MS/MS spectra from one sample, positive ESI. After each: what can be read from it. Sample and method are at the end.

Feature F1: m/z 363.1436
363.1432;999 C19H23O7+ precursor
345.1711;600
299.1643;518
345.1333;495 C19H21O6+ loss of H2O
327.1595;475
317.1387;463 C18H21O5+ loss of CH2O2
299.1279;443 C18H19O4+ loss of CH2O2 + H2O
271.1332;348 C17H19O3+ loss of C2H4O4
253.1225;315 C17H17O2+ loss of C2H6O5
317.1761;299
171.1167;265 C13H15+ loss of C6H8O7
281.1535;262
225.1276;251 C16H17O+ loss of C3H6O6
327.1230;247 C19H19O5+ loss of 2 H2O
Assignment: Likely formula C19H22O7 ([M+H]+, ion C19H23O7+). Observed at 5.5 min.

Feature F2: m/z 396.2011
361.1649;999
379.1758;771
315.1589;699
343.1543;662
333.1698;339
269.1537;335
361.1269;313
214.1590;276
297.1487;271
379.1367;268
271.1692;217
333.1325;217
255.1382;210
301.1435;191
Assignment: Losses from the precursor: NH3 to 379.1758, H2O + NH3 to 361.1649. Ranked ion formulas (unconfirmed): C20H30NO7+, score 0.86. If right, neutral C20H26O7, [M+NH4]+. Assuming C20H30NO7+: fragments: 379.1758 C20H27O7+, 361.1649 C20H25O6+, 343.1543 C20H23O5+, 333.1698 C19H25O5+, 333.1325 C18H21O6+, 315.1589 C19H23O4+, 301.1435 C18H21O4+, 297.1487 C19H21O3+, 271.1692 C18H23O2+, 269.1537 C18H21O2+, 255.1382 C17H19O2+, 214.1590 C15H20N+. Observed at 6.1 min.

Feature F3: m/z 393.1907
329.1380;999 C19H21O5+ loss of C2H8O2
375.1435;997
329.1751;952 C20H25O4+ loss of CH2O2 + H2O
375.1815;860 C21H27O6+ loss of H2O
393.1924;851 C21H29O7+ precursor
357.1705;744 C21H25O5+ loss of 2 H2O
347.1493;737 C19H23O6+ loss of C2H6O
301.1434;693 C18H21O4+ loss of C3H8O3
311.1644;689 C20H23O3+ loss of CH6O4
255.1383;600 C17H19O2+ loss of C4H10O5
283.1332;588 C18H19O3+ loss of C3H10O4
283.1691;541 C19H23O2+ loss of C2H6O5
241.1226;519 C16H17O2+ loss of C5H12O5
269.1526;516
Assignment: Likely formula C21H28O7 ([M+H]+, ion C21H29O7+). Observed at 6.0 min.

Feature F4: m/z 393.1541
393.1526;999 C20H25O8+ precursor
329.1752;424
375.1430;404 C20H23O7+ loss of H2O
357.1704;392
329.1381;382 C19H21O5+ loss of CH2O2 + H2O
375.1814;337
347.1488;329 C19H23O6+ loss of CH2O2
311.1640;317
283.1331;274 C18H19O3+ loss of C2H6O5
255.1375;252 C17H19O2+ loss of C3H6O6
301.1434;224 C18H21O4+ loss of C2H4O4
283.1693;218
311.1273;211 C19H19O4+ loss of CH6O4
241.1229;207 C16H17O2+ loss of C4H8O6
Assignment: Likely formula C20H24O8 ([M+H]+, ion C20H25O8+). Observed at 6.0 min.

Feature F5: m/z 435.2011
417.1977;999
371.1876;810
353.1750;762 C22H25O4+ loss of CH6O4
399.1830;754
417.1508;625
371.1466;604
325.1429;591 C20H21O4+ loss of C3H10O4
389.1548;552
133.1014;504 C10H13+
145.1013;491 C11H13+
119.0857;476 C9H11+
121.1013;466 C9H13+
325.1806;459 C21H25O3+ loss of C2H6O5
399.1413;449
Assignment: Tentative composition C23H31O8+. Observed at 6.1 min.

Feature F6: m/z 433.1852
433.1882;999 C23H29O8+ precursor
415.1701;353
369.1693;342 C22H25O5+ loss of CH2O2 + H2O
387.1814;342 C22H27O6+ loss of CH2O2
397.1618;275
351.1589;255 C22H23O4+ loss of CH6O4
107.0855;248 C8H11+
323.1646;237 C21H23O3+ loss of C2H6O5
341.1746;225 C21H25O4+ loss of C2H4O4
109.0650;218 C7H9O+
281.1538;217 C19H21O2+ loss of C4H8O6
145.1014;213 C11H13+
119.0856;207 C9H11+
195.1169;202 C15H15+
Assignment: Likely formula C23H28O8 ([M+H]+, ion C23H29O8+). This scan alone may not settle the call. Observed at 6.4 min.

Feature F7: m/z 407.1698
407.1697;999 C21H27O8+ precursor
389.1568;550
343.1537;473 C20H23O5+ loss of CH2O2 + H2O
361.1646;400 C20H25O6+ loss of CH2O2
297.1489;381 C19H21O3+ loss of C2H6O5
325.1434;363 C20H21O4+ loss of CH6O4
371.1459;348
343.1910;300
315.1591;292 C19H23O4+ loss of C2H4O4
255.1382;265 C17H19O2+ loss of C4H8O6
241.1224;258 C16H17O2+ loss of C5H10O6
283.1332;256 C18H19O3+ loss of C3H8O5
389.2072;248
269.1541;241 C18H21O2+ loss of C3H6O6
Assignment: Likely formula C21H26O8 ([M+H]+, ion C21H27O8+). Observed at 6.0 min.

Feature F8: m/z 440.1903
405.1525;999
359.1490;647 C20H23O6+ loss of CH7NO3
387.1398;575
423.1637;509 C21H27O9+ loss of NH3
377.1605;468 C20H25O7+ loss of CH5NO2
224.1287;442 C12H18NO3+
341.1378;422 C20H21O5+ loss of CH9NO4
387.1887;349 C18H29NO8+•
313.1426;314 C19H21O4+ loss of C2H9NO5
363.1432;282 C19H23O7+ loss of C2H7NO2
194.1176;265 C11H16NO2+
341.1756;260
345.1333;226 C19H21O6+ loss of C2H9NO3
317.1384;213 C18H21O5+ loss of C3H9NO4
Assignment: Ion formula C21H30NO9+; adduct and structure open. Observed at 5.3 min.

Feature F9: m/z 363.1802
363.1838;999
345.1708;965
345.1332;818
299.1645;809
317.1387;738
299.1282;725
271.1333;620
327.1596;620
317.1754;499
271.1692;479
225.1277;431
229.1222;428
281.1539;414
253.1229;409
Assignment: Losses from the precursor: H2O to 345.1708, 2 H2O to 327.1596, C2H6O to 317.1387, CH2O2 + H2O to 299.1645. Observed at 5.6 min.

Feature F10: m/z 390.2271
390.2267;999 C22H32NO5+ precursor
220.1336;102 C13H18NO2+ loss of C9H14O3
346.2384;81 C21H32NO3+ loss of CO2
355.1384;41
309.1353;37
372.1425;34
107.0855;32 C8H11+
127.0755;32 C7H11O2+
344.1512;27
337.1272;26
153.0911;25 C9H13O2+
327.1443;25
372.1893;23
109.0650;23 C7H9O+
Assignment: Tentative composition C22H32NO5+. Observed at 5.4 min.

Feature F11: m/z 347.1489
347.1488;999 C19H23O6+ precursor
329.1389;530 C19H21O5+ loss of H2O
301.1438;479 C18H21O4+ loss of CH2O2
329.1755;408
283.1331;369 C18H19O3+ loss of CH2O2 + H2O
255.1379;368 C17H19O2+ loss of C2H4O4
283.1692;325
301.1801;281
171.1166;270 C13H15+ loss of C6H8O6
241.1227;252 C16H17O2+ loss of C3H6O4
157.1013;238 C12H13+ loss of C7H10O6
213.1277;232 C15H17O+ loss of C4H6O5
311.1645;232
311.1277;200 C19H19O4+ loss of 2 H2O
Assignment: Likely formula C19H22O6 ([M+H]+, ion C19H23O6+). Observed at 5.8 min.
Structure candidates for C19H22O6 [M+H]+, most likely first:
- 0.09 Gibberellic acid, C=C1CC23CC1(O)CCC2C12C=CC(O)C(C)(C(=O)O1)C2C3C(=O)O
- 0.06 Ponalactone A, CC(C)C1OC(=O)C=C2C1=CC1OC(=O)C3(C)C(O)C4OC4C2(C)C13
- 0.85 other

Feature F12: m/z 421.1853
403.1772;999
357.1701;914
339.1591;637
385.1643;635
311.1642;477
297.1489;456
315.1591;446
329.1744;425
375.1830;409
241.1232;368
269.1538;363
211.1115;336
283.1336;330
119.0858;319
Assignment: Losses from the precursor: 2 H2O to 385.1643, CH2O2 + H2O to 357.1701, C6H12O6 to 241.1232. By mass alone: 119.0858 C9H11+. Observed at 6.0 min.

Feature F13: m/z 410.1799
393.1526;999
375.1439;967 C20H23O7+ loss of H2O + NH3
347.1492;721 C19H23O6+ loss of CH5NO2
329.1384;611 C19H21O5+ loss of CH7NO3
357.1329;428 C20H21O6+ loss of 2 H2O + NH3
410.1810;376 C20H28NO8+ precursor
375.1823;295
301.1431;293 C18H21O4+ loss of C2H7NO4
311.1278;256 C19H19O4+ loss of CH9NO4
229.1222;241 C15H17O2+ loss of C5H11NO6
283.1329;216 C18H19O3+ loss of C2H9NO5
357.1706;214
329.1750;193
287.1279;176 C17H19O4+ loss of C3H9NO4
Assignment: Likely formula C20H24O8 ([M+NH4]+, ion C20H28NO8+). Observed at 5.3 min.

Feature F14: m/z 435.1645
435.1635;999 C22H27O9+ precursor
417.1509;549
371.1465;523
399.1373;331
389.1573;328
353.1390;322 C21H21O5+ loss of CH6O4
325.1438;283 C20H21O4+ loss of C2H6O5
353.1732;264
343.1546;254 C20H23O5+ loss of C2H4O4
173.0967;235 C12H13O+
399.1873;231
109.0648;224 C7H9O+
157.1013;221 C12H13+
371.1866;217
Assignment: Ion formula C22H27O9+; adduct and structure open. Observed at 5.3 min.

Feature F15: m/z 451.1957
387.1839;999
433.1911;868
369.1699;857 C22H25O5+ loss of CH6O4
415.1758;854 C23H27O7+ loss of 2 H2O
161.0959;531 C11H13O+
341.1760;529 C21H25O4+ loss of C2H6O5
107.0857;517 C8H11+
123.0807;511 C8H11O+
281.1537;492 C19H21O2+ loss of C4H10O7
225.1279;490 C16H17O+
119.0853;490 C9H11+
147.0802;487 C10H11O+
327.1588;486 C20H23O4+ loss of C3H8O5
109.0648;470 C7H9O+
Assignment: Likely formula C23H30O9 ([M+H]+, ion C23H31O9+). Observed at 5.8 min.

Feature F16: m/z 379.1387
379.1370;999 C19H23O8+ precursor
315.1591;788
361.1664;758
361.1278;646 C19H21O7+ loss of H2O
343.1543;613
315.1224;552 C18H19O5+ loss of CH2O2 + H2O
297.1486;502
333.1334;412 C18H21O6+ loss of CH2O2
333.1702;401
269.1536;400
287.1279;400 C17H19O4+ loss of C2H4O4
241.1227;392 C16H17O2+ loss of C3H6O6
255.1380;354 C17H19O2+ loss of C2H4O6
269.1175;334 C17H17O3+ loss of C2H6O5
Assignment: Ion formula C19H23O8+; adduct and structure open. Observed at 5.3 min.

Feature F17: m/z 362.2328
362.2331;999 C21H32NO4+ precursor
202.1226;772 C13H16NO+ loss of C8H16O3
185.0960;266 C13H13O+ loss of C8H19NO3
344.1515;189
98.0602;144 C5H8NO+
316.1605;106
345.1323;101
298.1501;92
345.1713;91
344.1888;89
321.1327;85
321.1693;77
187.1118;71 C13H15O+ loss of C8H17NO3
159.1171;67 C12H15+
Assignment: Ion formula C21H32NO4+; adduct and structure open. This scan alone may not settle the call. Observed at 6.2 min.

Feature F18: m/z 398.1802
363.1425;999
317.1373;650 C18H21O5+ loss of CH7NO3
381.1525;633
335.1494;543 C18H23O6+ loss of CH5NO2
345.1319;539
299.1270;379 C18H19O4+ loss of CH9NO4
345.1698;367
363.1808;366
289.1428;308 C17H21O4+ loss of C2H7NO4
271.1323;303 C17H19O3+ loss of C2H9NO5
317.1741;221
299.1638;218
303.1218;196 C17H19O5+ loss of C2H9NO3
243.1380;188 C16H19O2+ loss of C3H9NO6
Assignment: Likely formula C19H24O8 ([M+NH4]+, ion C19H28NO8+). Observed at 5.4 min.

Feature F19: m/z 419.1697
419.1682;999 C22H27O8+ precursor
401.1540;374
355.1530;300 C21H23O5+ loss of CH2O2 + H2O
401.1972;293
373.1629;282
355.1906;269
383.1439;235
337.1475;215
309.1480;205 C20H21O3+ loss of C2H6O5
337.1768;204
327.1586;195 C20H23O4+ loss of C2H4O4
383.1905;186
143.0856;162 C11H11+
161.0957;157 C11H13O+
Assignment: Ion formula C22H27O8+; adduct and structure open. Observed at 5.8 min.

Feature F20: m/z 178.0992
178.0994;999 C8H17ClNO+ precursor
97.1012;668 C7H13+ loss of CH4ClNO
83.0857;496 C6H11+ loss of C2H6ClNO
125.0961;326
107.0856;110
86.0601;109 C4H8NO+ loss of C4H9Cl
100.1121;101 C6H14N+ loss of C2H3ClO
142.1227;94 C8H16NO+ loss of HCl
119.0493;85
100.0757;72 C5H10NO+ loss of C3H7Cl
81.0700;50 C6H9+ loss of C2H8ClNO
79.0544;37 C6H7+ loss of C2H10ClNO
91.0542;30
83.0493;27 C5H7O+ loss of C3H10ClN
Assignment: [M+H]+ of C8H16ClNO; best candidate, uncertain: 8-chlorooctanamide, NC(=O)CCCCCCCCl. Class: Fatty Acyls. Observed at 6.6 min.
Structure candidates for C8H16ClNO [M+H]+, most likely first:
- 0.64 8-chlorooctanamide, NC(=O)CCCCCCCCl
- 0.36 other

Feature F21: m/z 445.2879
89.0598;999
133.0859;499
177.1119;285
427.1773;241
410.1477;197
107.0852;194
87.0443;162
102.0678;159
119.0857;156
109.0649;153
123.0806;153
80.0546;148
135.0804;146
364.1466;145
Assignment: By mass alone: 135.0804 C9H11O+, 133.0859 C6H13O3+, 123.0806 C8H11O+, 119.0857 C9H11+, 109.0649 C7H9O+, 107.0852 C8H11+, 89.0598 C4H9O2+, 87.0443 C4H7O2+. Observed at 5.4 min.

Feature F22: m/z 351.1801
333.1338;999
287.1280;917 C17H19O4+ loss of C2H8O2
305.1385;772 C17H21O5+ loss of C2H6O
259.1330;582 C16H19O3+ loss of C3H8O3
315.1589;566 C19H23O4+ loss of 2 H2O
287.1639;566 C18H23O3+ loss of CH2O2 + H2O
241.1224;548 C16H17O2+ loss of C3H10O4
315.1225;494
333.1710;480
269.1173;463 C17H17O3+ loss of C2H10O3
245.1169;448 C15H17O3+ loss of C4H10O3
171.1168;442 C13H15+ loss of C6H12O6
199.1116;439 C14H15O+ loss of C5H12O5
217.1221;428 C14H17O2+ loss of C5H10O4
Assignment: Likely formula C19H26O6 ([M+H]+, ion C19H27O6+). Observed at 5.5 min.

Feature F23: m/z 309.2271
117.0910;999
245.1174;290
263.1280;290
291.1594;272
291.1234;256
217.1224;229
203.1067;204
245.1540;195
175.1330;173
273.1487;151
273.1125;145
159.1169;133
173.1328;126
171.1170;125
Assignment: Likely formula C15H32O6 ([M+H]+, ion C15H33O6+). Some main peaks are unassigned, so the spectrum may be mixed. Observed at 5.5 min.

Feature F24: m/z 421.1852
357.1704;999 C21H25O5+ loss of CH2O2 + H2O
403.1834;948
385.1667;913
339.1589;857 C21H23O4+ loss of CH6O4
403.1292;836
357.1325;776 C20H21O6+ loss of C2H8O2
375.1400;652
311.1642;626 C20H23O3+ loss of C2H6O5
311.1273;621 C19H19O4+ loss of C3H10O4
269.1530;602 C18H21O2+ loss of C4H8O6
367.1539;539 C22H23O5+ loss of 3 H2O
255.1385;525 C17H19O2+ loss of C5H10O6
241.1226;520 C16H17O2+ loss of C6H12O6
329.1410;518
Assignment: Likely formula C22H28O8 ([M+H]+, ion C22H29O8+). Observed at 5.3 min.

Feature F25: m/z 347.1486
347.1475;999 C19H23O6+ precursor
329.1752;378
283.1694;268
301.1802;260
301.1438;226 C18H21O4+ loss of CH2O2
329.1382;223 C19H21O5+ loss of H2O
283.1336;185 C18H19O3+ loss of CH2O2 + H2O
311.1645;174
269.1541;149 C18H21O2+ loss of CH2O4
255.1385;148 C17H19O2+ loss of C2H4O4
255.1728;121
241.1228;120 C16H17O2+ loss of C3H6O4
303.1570;114
171.1170;112 C13H15+ loss of C6H8O6
Assignment: Likely formula C19H22O6 ([M+H]+, ion C19H23O6+). Observed at 6.7 min.

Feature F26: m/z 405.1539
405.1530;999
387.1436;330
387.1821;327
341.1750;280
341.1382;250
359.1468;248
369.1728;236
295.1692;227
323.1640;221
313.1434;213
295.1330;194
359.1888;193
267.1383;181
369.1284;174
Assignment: Probably not a sample metabolite as such: calcium adduct ion, CaC15H29N2O8+. Observed at 5.6 min.

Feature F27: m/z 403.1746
403.1746;999 C22H27O7+ precursor
385.2059;183
385.1603;175
339.1588;162 C21H23O4+ loss of CH2O2 + H2O
357.1705;160 C21H25O5+ loss of CH2O2
339.1968;133
183.1166;126 C14H15+
145.1009;120 C11H13+
367.1939;102
157.1015;96 C12H13+
311.1646;95 C20H23O3+ loss of C2H4O4
133.1015;89 C10H13+
367.1549;86 C22H23O5+ loss of 2 H2O
109.0648;86 C7H9O+
Assignment: Tentative composition C22H27O7+. This scan alone may not settle the call. Observed at 6.7 min.

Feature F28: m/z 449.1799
449.1794;999 C23H29O9+ precursor
431.1614;399
367.1512;397
385.1602;363
107.0855;317 C8H11+
413.1495;298
339.1593;294 C21H23O4+ loss of C2H6O5
173.0964;283 C12H13O+
403.1729;276
413.2056;270
431.2217;255
357.1696;241 C21H25O5+ loss of C2H4O4
349.1796;235
283.1334;234 C18H19O3+ loss of C5H10O6
Assignment: Tentative composition C23H29O9+. Observed at 6.0 min.

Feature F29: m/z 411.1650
347.1491;999 C19H23O6+ loss of CH2O2 + H2O
393.1524;999
329.1381;852 C19H21O5+ loss of CH6O4
375.1403;820
301.1436;654 C18H21O4+ loss of C2H6O5
287.1283;573 C17H19O4+ loss of C3H8O5
269.1170;541 C17H17O3+ loss of C3H10O6
365.1599;533 C19H25O7+ loss of CH2O2
357.1305;512
241.1226;509 C16H17O2+ loss of C4H10O7
329.1754;491
173.0963;463 C12H13O+
349.2484;459
255.1382;456 C17H19O2+ loss of C3H8O7
Assignment: [M+H]+ of C20H26O9; a weak lead is Bruceine D, CC1=CC(=O)C(O)C2(C)C1CC1OC(=O)C(O)C3(O)C4(C)OCC13C2C(O)C4O or something close to it. Observed at 5.4 min.

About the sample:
Source given for the study: environmental samples
Mass spectrometer: Q Exactive
Extract: solid phase extraction (PPL), methanol
Setting: AMZ
Method: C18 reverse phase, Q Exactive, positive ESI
Latitude and longitude as deposited: 18.50 N, 108.50 W
Material: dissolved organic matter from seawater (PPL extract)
Study: Lab ETNP 2017 and 2018
Keywords: DOM, marine metabolomes
Accession: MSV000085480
